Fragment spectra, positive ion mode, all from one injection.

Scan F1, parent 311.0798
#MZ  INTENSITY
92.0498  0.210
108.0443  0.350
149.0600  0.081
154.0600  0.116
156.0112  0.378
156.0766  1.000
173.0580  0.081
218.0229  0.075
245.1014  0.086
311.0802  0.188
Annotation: [M+H]+ of C12H14N4O4S, probably Sulfadimethoxine, COc1cc(NS(=O)(=O)c2ccc(N)cc2)nc(OC)n1. It comes off at 3.9 min.
Fragment ions: m/z 92.0498 C6H6N+ | m/z 108.0443 C6H6NO+ | m/z 149.0600 C9H9O2+ | m/z 154.0600 C6H8N3O2+ | m/z 156.0112 C6H6NO2S+ | m/z 156.0766 C6H10N3O2+ | m/z 218.0229 C6H8N3O4S+ (loss of C6H7N) | m/z 245.1014 C12H13N4O2+ (loss of H2O2S) | m/z 311.0802 C12H15N4O4S+ precursor
Possible structures for C12H14N4O4S [M+H]+ (probability): Sulfadimethoxine, COc1cc(NS(=O)(=O)c2ccc(N)cc2)nc(OC)n1, p=0.79 | sulphamoprine, COc1cc(OC)nc(NS(=O)(=O)c2ccc(N)cc2)n1, p=0.09 | Sulfadoxine, COc1ncnc(NS(=O)(=O)c2ccc(N)cc2)c1OC, p=0.05 | not listed, p=0.07

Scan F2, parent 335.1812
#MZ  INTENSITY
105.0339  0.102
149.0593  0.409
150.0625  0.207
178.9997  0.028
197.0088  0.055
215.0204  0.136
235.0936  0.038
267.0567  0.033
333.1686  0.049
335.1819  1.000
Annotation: Tentative composition C17H28NaO5+. Another ion of the same compound would help confirm this. It comes off at 3.9 min.
Fragment ions: m/z 105.0339 C7H5O+ | m/z 235.0936 C11H16NaO4+ | m/z 335.1819 C17H28NaO5+ precursor

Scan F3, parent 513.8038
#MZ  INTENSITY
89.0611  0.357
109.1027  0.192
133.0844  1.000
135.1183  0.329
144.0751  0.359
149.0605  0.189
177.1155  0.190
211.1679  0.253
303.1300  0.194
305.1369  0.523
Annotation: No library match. No formula scored well. Fragments with one fitting formula: 144.0751 C5H10N3O2+, 135.1183 C10H15+, 109.1027 C8H13+, 89.0611 C4H9O2+. Possible markers: 89.0611 (polyethylene glycol unit). It comes off at 3.9 min.

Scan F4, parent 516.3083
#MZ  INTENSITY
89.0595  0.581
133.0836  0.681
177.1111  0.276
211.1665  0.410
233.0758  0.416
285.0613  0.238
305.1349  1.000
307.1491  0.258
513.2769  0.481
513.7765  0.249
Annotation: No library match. No formula scored well. Fragments with one fitting formula: 89.0595 C4H9O2+. Possible markers: 89.0595 (polyethylene glycol unit). It comes off at 3.9 min.

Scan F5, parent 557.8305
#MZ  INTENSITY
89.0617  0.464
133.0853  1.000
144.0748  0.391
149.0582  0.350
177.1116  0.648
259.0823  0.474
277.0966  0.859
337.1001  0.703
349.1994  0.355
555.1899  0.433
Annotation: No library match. No formula scored well. Fragments with one fitting formula: 89.0617 C4H9O2+. Possible markers: 89.0617 (polyethylene glycol unit). It comes off at 4.0 min.

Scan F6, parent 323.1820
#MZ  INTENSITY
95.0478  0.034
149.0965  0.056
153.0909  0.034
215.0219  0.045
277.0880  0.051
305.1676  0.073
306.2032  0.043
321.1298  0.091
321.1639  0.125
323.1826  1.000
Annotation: The ion is C16H28NaO5+. This scan alone may not settle the call. It comes off at 4.1 min.

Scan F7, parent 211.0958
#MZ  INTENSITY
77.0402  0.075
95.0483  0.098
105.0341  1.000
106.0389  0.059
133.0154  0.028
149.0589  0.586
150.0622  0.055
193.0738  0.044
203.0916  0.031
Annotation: [M+H]+ of C11H14O4, probably 2-(2-Hydroxyethoxy)ethyl benzoate, O=C(OCCOCCO)c1ccccc1. It comes off at 4.2 min.
Fragment ions: m/z 77.0402 C6H5+ phenyl | m/z 95.0483 C6H7O+ | m/z 105.0341 C7H5O+ benzoyl | m/z 149.0589 C9H9O2+ (loss of C2H6O2)
Possible structures for C11H14O4 [M+H]+ (probability): 2-(2-Hydroxyethoxy)ethyl benzoate, O=C(OCCOCCO)c1ccccc1, p=0.75 | not listed, p=0.25

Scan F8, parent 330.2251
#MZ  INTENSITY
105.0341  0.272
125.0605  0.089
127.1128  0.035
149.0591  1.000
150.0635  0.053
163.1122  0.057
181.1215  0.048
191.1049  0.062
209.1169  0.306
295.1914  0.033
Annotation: Ion C17H32NO5+, likely [M+NH4]+ of C17H28O5; structure open. This scan alone may not settle the call. It comes off at 4.3 min.
Fragment ions: m/z 105.0341 C7H5O+ | m/z 125.0605 C7H9O2+ | m/z 149.0591 C9H9O2+ | m/z 163.1122 C11H15O+ | m/z 181.1215 C11H17O2+

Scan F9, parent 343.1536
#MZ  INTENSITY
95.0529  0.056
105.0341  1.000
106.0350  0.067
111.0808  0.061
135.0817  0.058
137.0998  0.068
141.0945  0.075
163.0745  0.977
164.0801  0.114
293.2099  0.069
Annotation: [M+H]+ of C20H22O5; best candidate, uncertain: Di(propylene glycol) dibenzoate, CC(COCC(C)OC(=O)c1ccccc1)OC(=O)c1ccccc1. Class: Benzene and substituted derivatives. It comes off at 4.4 min.
Fragment ions: m/z 105.0341 C7H5O+ | m/z 111.0808 C7H11O+ | m/z 135.0817 C9H11O+ | m/z 163.0745 C10H11O2+
Possible structures for C20H22O5 [M+H]+ (probability): Di(propylene glycol) dibenzoate, CC(COCC(C)OC(=O)c1ccccc1)OC(=O)c1ccccc1, p=0.59 | 2-(2-benzoyloxypropoxy)propyl benzoate, CC(COC(=O)c1ccccc1)OCC(C)OC(=O)c1ccccc1, p=0.11 | 3-(3-benzoyloxypropoxy)propyl benzoate, O=C(OCCCOCCCOC(=O)c1ccccc1)c1ccccc1, p=0.10 | 2-(1-benzoyloxypropan-2-yloxy)propyl benzoate, CC(COC(=O)c1ccccc1)OC(C)COC(=O)c1ccccc1, p=0.09 | not listed, p=0.11

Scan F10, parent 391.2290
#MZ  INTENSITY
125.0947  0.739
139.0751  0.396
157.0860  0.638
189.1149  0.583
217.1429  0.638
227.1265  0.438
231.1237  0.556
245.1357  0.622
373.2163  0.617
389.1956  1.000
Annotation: Tentative composition C19H35O8+. It comes off at 4.4 min.
Fragment ions: m/z 125.0947 C8H13O+ | m/z 139.0751 C8H11O2+ | m/z 157.0860 C8H13O3+ | m/z 217.1429 C11H21O4+ | m/z 227.1265 C12H19O4+ | m/z 231.1237 C11H19O5+

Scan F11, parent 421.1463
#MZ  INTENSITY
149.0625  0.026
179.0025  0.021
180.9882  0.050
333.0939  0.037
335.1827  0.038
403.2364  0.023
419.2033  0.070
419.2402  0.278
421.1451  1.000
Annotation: Tentative composition C19H26NaO9+. This scan alone may not settle the call. It comes off at 4.5 min.

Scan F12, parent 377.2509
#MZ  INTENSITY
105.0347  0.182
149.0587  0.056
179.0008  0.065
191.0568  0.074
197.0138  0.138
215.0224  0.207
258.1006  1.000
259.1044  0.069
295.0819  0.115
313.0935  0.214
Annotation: Tentative composition C19H37O7+. This scan alone may not settle the call. Some main peaks are unassigned, so the spectrum may be mixed. It comes off at 4.5 min.

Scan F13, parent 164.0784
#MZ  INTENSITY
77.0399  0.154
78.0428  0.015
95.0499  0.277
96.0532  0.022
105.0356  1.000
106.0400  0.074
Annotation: The ion is C10H11O2+. The selected precursor is its M+1 isotope peak. It comes off at 4.5 min.

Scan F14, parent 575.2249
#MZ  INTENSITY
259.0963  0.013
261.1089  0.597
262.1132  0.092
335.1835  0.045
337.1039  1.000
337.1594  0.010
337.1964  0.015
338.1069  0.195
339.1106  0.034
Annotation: Tentative composition C31H36NaO9+. It comes off at 4.7 min.
Fragment ions: m/z 261.1089 C13H18NaO4+

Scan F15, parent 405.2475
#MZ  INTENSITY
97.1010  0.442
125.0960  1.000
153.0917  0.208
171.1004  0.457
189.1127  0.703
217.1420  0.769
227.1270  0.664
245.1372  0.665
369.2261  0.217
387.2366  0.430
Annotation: Tentative composition C20H37O8+. It comes off at 4.7 min.
Fragment ions: m/z 97.1010 C7H13+ | m/z 125.0960 C8H13O+ | m/z 153.0917 C9H13O2+ | m/z 171.1004 C9H15O3+ | m/z 189.1127 C9H17O4+ | m/z 217.1420 C11H21O4+ | m/z 227.1270 C12H19O4+ | m/z 245.1372 C12H21O5+ | m/z 369.2261 C20H33O6+ (loss of 2 H2O) | m/z 387.2366 C20H35O7+ (loss of H2O)

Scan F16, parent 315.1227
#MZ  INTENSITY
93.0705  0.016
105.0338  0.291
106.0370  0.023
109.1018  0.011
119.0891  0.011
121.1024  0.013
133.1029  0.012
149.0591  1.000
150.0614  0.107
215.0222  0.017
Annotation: [M+H]+ of C18H18O5; best candidate, uncertain: Diethylene glycol dibenzoate, O=C(OCCOCCOC(=O)c1ccccc1)c1ccccc1. It comes off at 4.7 min.
Fragment ions: m/z 105.0338 C7H5O+ | m/z 149.0591 C9H9O2+
Possible structures for C18H18O5 [M+H]+ (probability): Diethylene glycol dibenzoate, O=C(OCCOCCOC(=O)c1ccccc1)c1ccccc1, p=0.56 | not listed, p=0.44

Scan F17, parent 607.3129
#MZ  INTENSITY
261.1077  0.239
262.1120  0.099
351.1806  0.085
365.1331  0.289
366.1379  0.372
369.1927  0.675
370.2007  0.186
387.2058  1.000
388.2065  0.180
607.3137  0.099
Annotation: Tentative composition C33H43N4O7+. This scan alone may not settle the call. It comes off at 4.7 min.
Fragment ions: m/z 261.1077 C10H17N2O6+ | m/z 365.1331 C17H21N2O7+ | m/z 366.1379 C21H20NO5+ | m/z 607.3137 C33H43N4O7+ precursor

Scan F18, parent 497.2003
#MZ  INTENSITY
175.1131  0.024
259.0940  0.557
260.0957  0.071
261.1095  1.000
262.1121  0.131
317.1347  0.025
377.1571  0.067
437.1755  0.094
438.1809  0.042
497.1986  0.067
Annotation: Ion C22H34NaO11+, likely [M+Na]+ of C22H34O11; structure open. This scan alone may not settle the call. It comes off at 4.8 min.
Fragment ions: m/z 437.1755 C20H30NaO9+ (loss of C2H4O2) | m/z 497.1986 C22H34NaO11+ precursor

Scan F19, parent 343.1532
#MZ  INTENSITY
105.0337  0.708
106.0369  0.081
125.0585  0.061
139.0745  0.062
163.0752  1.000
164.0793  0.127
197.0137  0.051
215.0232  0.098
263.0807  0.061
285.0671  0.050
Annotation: [M+H]+ of C20H22O5; best candidate, uncertain: Di(propylene glycol) dibenzoate, CC(COCC(C)OC(=O)c1ccccc1)OC(=O)c1ccccc1. Class: Benzene and substituted derivatives. It comes off at 4.8 min.
Fragment ions: m/z 105.0337 C7H5O+ | m/z 125.0585 C7H9O2+ | m/z 139.0745 C8H11O2+ | m/z 163.0752 C10H11O2+
Possible structures for C20H22O5 [M+H]+ (probability): Di(propylene glycol) dibenzoate, CC(COCC(C)OC(=O)c1ccccc1)OC(=O)c1ccccc1, p=0.59 | 2-(2-benzoyloxypropoxy)propyl benzoate, CC(COC(=O)c1ccccc1)OCC(C)OC(=O)c1ccccc1, p=0.11 | 3-(3-benzoyloxypropoxy)propyl benzoate, O=C(OCCCOCCCOC(=O)c1ccccc1)c1ccccc1, p=0.10 | 2-(1-benzoyloxypropan-2-yloxy)propyl benzoate, CC(COC(=O)c1ccccc1)OC(C)COC(=O)c1ccccc1, p=0.09 | not listed, p=0.11

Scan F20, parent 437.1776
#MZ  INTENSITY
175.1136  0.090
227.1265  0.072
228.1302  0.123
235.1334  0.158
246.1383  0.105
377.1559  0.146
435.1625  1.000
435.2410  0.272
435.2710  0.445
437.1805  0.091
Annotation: Ion C20H30NaO9+, likely [M+Na]+ of C20H30O9; structure open. It comes off at 4.8 min.

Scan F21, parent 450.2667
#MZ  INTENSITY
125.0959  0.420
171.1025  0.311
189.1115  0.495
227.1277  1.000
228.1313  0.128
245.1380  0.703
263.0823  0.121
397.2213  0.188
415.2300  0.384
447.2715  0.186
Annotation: Tentative composition C21H40NO9+. It comes off at 4.9 min.
Fragment ions: m/z 125.0959 C8H13O+ | m/z 171.1025 C9H15O3+ | m/z 189.1115 C9H17O4+ | m/z 227.1277 C12H19O4+ | m/z 245.1380 C12H21O5+ | m/z 397.2213 C21H33O7+ (loss of 2 H2O + NH3) | m/z 415.2300 C21H35O8+ (loss of H2O + NH3)

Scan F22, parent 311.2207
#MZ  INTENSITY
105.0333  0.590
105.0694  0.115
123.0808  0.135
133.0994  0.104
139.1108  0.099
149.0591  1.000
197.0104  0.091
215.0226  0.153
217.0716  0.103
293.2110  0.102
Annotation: Ion C18H31O4+, likely [M+H]+ of C18H30O4; structure open. It comes off at 4.9 min.
Fragment ions: m/z 105.0333 C7H5O+ | m/z 105.0694 C8H9+ | m/z 123.0808 C8H11O+ | m/z 139.1108 C9H15O+ | m/z 149.0591 C9H9O2+ | m/z 293.2110 C18H29O3+ (loss of H2O)

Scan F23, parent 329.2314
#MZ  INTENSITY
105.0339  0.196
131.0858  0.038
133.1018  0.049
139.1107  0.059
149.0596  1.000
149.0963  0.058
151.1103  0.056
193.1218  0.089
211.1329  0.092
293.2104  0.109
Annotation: Ion C18H33O5+, likely [M+H]+ of C18H32O5; structure open. This scan alone may not settle the call. It comes off at 5.0 min.
Fragment ions: m/z 105.0339 C7H5O+ | m/z 133.1018 C10H13+ | m/z 139.1107 C9H15O+ | m/z 149.0596 C9H9O2+ | m/z 149.0963 C10H13O+ | m/z 151.1103 C10H15O+ | m/z 211.1329 C12H19O3+ | m/z 293.2104 C18H29O3+ (loss of 2 H2O)

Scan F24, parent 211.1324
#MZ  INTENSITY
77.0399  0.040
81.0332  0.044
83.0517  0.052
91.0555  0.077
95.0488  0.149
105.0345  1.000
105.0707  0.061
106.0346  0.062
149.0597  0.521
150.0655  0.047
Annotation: Ion C12H19O3+, likely [M+H]+ of C12H18O3; structure open. It comes off at 5.0 min.
Fragment ions: m/z 77.0399 C6H5+ | m/z 81.0332 C5H5O+ | m/z 91.0555 C7H7+ | m/z 95.0488 C6H7O+ | m/z 105.0345 C7H5O+ | m/z 105.0707 C8H9+ | m/z 149.0597 C9H9O2+ (loss of C3H10O)

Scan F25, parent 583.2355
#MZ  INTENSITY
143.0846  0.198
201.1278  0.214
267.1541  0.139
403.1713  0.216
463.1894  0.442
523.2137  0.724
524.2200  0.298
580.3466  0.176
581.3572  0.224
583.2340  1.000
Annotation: Tentative composition C26H40NaO13+. It comes off at 5.0 min.
Fragment ions: m/z 201.1278 C14H17O+ | m/z 267.1541 C13H24NaO4+ | m/z 403.1713 C20H28NaO7+ | m/z 463.1894 C22H32NaO9+ | m/z 523.2137 C24H36NaO11+ (loss of C2H4O2) | m/z 583.2340 C26H40NaO13+ precursor

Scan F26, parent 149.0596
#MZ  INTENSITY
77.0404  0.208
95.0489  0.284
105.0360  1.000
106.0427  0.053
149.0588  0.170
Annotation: The ion is C9H9O2+. Some main peaks are unassigned, so the spectrum may be mixed. It comes off at 5.1 min.

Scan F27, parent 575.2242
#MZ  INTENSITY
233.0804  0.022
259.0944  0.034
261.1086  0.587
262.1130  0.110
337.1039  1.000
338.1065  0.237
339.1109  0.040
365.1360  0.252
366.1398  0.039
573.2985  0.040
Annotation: Tentative composition C31H36NaO9+. It comes off at 5.1 min.
Fragment ions: m/z 261.1086 C13H18NaO4+

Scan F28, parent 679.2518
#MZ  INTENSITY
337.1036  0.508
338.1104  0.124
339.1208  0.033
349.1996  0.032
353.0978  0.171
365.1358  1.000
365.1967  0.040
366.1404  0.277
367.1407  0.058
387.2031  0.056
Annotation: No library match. Candidate ion formulas, none certain: C40H39O10+ 0.12. It comes off at 5.2 min.

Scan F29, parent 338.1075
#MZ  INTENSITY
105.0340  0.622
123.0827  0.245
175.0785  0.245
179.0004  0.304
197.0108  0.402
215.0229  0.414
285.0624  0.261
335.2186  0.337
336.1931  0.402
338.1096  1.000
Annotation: Tentative composition C18H18NaO5+. The selected precursor is its M+1 isotope peak. It comes off at 5.2 min.

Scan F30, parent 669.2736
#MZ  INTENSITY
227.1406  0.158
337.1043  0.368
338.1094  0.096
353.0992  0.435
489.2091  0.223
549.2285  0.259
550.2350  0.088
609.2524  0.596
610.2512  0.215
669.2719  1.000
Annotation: Tentative composition C30H46NaO15+. It comes off at 5.3 min.
Fragment ions: m/z 227.1406 C14H20NaO+ | m/z 489.2091 C24H34NaO9+ | m/z 609.2524 C28H42NaO13+ (loss of C2H4O2) | m/z 669.2719 C30H46NaO15+ precursor

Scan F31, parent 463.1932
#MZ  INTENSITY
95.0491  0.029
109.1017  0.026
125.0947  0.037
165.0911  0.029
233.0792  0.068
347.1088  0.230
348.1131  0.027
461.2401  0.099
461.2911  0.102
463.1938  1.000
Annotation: Tentative composition C22H32NaO9+. This scan alone may not settle the call. It comes off at 5.3 min.
Fragment ions: m/z 95.0491 C6H7O+ | m/z 109.1017 C8H13+ | m/z 165.0911 C10H13O2+ | m/z 347.1088 C16H20NaO7+ | m/z 463.1938 C22H32NaO9+ precursor

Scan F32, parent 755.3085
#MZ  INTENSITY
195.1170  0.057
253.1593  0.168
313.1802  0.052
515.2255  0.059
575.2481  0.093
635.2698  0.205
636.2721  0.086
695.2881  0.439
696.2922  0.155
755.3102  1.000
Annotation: Tentative composition C34H52NaO17+. It comes off at 5.5 min.
Fragment ions: m/z 515.2255 C26H36NaO9+ | m/z 575.2481 C28H40NaO11+ | m/z 695.2881 C32H48NaO15+ (loss of C2H4O2) | m/z 755.3102 C34H52NaO17+ precursor

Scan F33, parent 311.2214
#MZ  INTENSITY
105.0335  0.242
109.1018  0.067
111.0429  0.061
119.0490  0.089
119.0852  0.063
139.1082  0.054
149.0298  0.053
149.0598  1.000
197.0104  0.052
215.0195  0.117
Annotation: The ion is C18H31O4+. This scan alone may not settle the call. It comes off at 5.5 min.
Fragment ions: m/z 105.0335 C7H5O+ | m/z 109.1018 C8H13+ | m/z 111.0429 C6H7O2+ | m/z 119.0490 C8H7O+ | m/z 119.0852 C9H11+ | m/z 149.0598 C9H9O2+

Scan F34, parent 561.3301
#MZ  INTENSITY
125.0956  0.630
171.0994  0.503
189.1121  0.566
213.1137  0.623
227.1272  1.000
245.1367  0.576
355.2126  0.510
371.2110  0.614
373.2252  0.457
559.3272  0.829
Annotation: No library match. No formula scored well. It comes off at 5.5 min.

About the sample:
Species: Homo sapiens
Acquired on: maXis
Preparation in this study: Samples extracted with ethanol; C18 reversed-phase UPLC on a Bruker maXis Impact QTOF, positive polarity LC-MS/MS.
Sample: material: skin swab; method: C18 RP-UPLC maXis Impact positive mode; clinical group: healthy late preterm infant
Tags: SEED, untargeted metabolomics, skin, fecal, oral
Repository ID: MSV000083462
